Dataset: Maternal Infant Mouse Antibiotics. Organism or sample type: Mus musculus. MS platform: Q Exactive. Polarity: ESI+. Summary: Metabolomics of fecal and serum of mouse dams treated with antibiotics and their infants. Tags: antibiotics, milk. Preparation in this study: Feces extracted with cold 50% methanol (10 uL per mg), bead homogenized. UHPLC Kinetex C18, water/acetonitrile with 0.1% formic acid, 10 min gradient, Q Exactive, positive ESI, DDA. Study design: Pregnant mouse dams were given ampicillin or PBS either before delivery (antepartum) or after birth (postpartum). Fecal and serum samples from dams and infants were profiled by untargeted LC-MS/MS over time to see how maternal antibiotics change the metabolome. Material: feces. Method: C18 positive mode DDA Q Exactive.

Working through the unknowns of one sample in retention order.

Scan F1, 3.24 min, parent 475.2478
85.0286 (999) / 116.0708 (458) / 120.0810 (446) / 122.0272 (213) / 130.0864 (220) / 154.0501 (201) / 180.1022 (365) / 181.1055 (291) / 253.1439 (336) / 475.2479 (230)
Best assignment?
C22H39N2O7S+; most likely C22H38N2O7S as [M+H]+. No structure assigned. A better scan would help confirm this.
Possible structures for C22H38N2O7S [M+H]+ (probability): CCCCCC=CC(CC(=O)OC(CC(=O)[O-])C[N+](C)(C)C)SCC(NC(C)=O)C(=O)O (in silico): 0.11; other: 0.89

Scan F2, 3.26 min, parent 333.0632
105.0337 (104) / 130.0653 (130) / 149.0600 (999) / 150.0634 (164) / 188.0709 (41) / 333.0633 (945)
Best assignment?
[M+Na]+ of C12H14N4O4S, probably Sulfadimethoxine, COc1cc(NS(=O)(=O)c2ccc(N)cc2)nc(OC)n1. Likely class: Benzene and substituted derivatives. Another ion of the same compound would help confirm this.

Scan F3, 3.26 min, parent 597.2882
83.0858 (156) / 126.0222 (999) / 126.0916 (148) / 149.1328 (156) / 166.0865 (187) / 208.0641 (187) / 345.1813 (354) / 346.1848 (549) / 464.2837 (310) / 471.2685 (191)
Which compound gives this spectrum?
[M+NH4]+ of C26H45NO9S2; probably Taurochenodeoxycholic acid 3-sulfate, CC(CCC(=O)NCCS(=O)(=O)O)C1CCC2C3C(O)CC4CC(OS(=O)(=O)O)CCC4(C)C3CCC12C or a near isomer. A better scan would help confirm this.
Possible structures for C26H45NO9S2 [M+NH4]+ (probability): Taurochenodeoxycholic acid 3-sulfate, CC(CCC(=O)NCCS(=O)(=O)O)C1CCC2C3C(O)CC4CC(OS(=O)(=O)O)CCC4(C)C3CCC12C: 0.35; Taurochenodeoxycholic acid 7-sulfate, CC(CCC(=O)NCCS(=O)(=O)O)C1CCC2C3C(OS(=O)(=O)O)CC4CC(O)CCC4(C)C3CCC12C: 0.11; taurodeoxycholic acid 3-sulfate, CC(CCC(=O)NCCS(=O)(=O)O)C1CCC2C3CCC4CC(OS(=O)(=O)O)CCC4(C)C3CC(O)C12C: 0.08; other: 0.46

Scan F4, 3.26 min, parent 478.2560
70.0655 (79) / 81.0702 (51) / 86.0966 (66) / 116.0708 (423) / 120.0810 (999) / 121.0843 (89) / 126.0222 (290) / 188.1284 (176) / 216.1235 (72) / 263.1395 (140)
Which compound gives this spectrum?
C24H36N3O7+; most likely C24H35N3O7 as [M+H]+. No structure assigned. Likely class: Carboxylic acids and derivatives. A better scan would help confirm this.

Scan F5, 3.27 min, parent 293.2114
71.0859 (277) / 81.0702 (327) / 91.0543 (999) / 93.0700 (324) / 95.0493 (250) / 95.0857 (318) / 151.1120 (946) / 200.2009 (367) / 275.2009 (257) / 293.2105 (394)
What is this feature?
C18H29O3+; most likely C18H28O3 as [M+H]+. No structure assigned. Likely class: Fatty Acyls.

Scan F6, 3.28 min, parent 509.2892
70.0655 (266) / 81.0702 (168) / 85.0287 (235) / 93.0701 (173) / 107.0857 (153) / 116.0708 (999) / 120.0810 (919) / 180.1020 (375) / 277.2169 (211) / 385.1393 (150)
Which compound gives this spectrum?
C23H45N2O8S+; most likely C23H44N2O8S as [M+H]+. No structure assigned. A better scan would help confirm this.
Possible structures for C23H44N2O8S [M+H]+ (probability): C[N+](C)(C)CC(CC(=O)[O-])OC(=O)CCCCCCCCCCCCC(=O)NCCS(=O)(=O)O (in silico): 0.12; other: 0.88

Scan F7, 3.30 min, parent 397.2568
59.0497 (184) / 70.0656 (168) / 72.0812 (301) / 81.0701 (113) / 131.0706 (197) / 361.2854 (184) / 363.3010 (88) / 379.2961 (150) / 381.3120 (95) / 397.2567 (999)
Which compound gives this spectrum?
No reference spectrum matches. No formula scored well. Low-mass fragments fit 131.0706 C6H11O3+, 81.0701 C6H9+, 72.0812 C4H10N+, 70.0656 C4H8N+, 59.0497 C3H7O+. Possible markers: 70.0656 (proline immonium).

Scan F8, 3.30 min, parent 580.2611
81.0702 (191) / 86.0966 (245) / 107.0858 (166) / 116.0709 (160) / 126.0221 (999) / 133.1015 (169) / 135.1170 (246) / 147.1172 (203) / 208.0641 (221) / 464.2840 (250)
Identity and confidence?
C26H46NO9S2+; most likely C26H45NO9S2 as [M+H]+. No structure assigned.
Possible structures for C26H45NO9S2 [M+H]+ (probability): taurodeoxycholic acid 3-sulfate, CC(CCC(=O)NCCS(=O)(=O)O)C1CCC2C3CCC4CC(OS(=O)(=O)O)CCC4(C)C3CC(O)C12C: 0.10; other: 0.90
